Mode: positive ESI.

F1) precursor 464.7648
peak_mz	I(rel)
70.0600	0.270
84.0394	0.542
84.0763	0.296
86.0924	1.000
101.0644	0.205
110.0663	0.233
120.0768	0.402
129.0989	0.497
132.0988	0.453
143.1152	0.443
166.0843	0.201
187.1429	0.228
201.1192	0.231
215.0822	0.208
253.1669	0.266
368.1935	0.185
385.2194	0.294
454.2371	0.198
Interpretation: Not annotated. Retention time: 3.6 min.

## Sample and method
Species: Homo sapiens
MS platform: maXis
Study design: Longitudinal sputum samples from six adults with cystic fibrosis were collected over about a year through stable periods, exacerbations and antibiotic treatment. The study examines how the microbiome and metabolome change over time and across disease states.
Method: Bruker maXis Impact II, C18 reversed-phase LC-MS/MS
Material: sputum
Clinical group: cystic fibrosis
Extract: ethyl acetate and methanol
Study: Longitudinal CF Sputum Samples
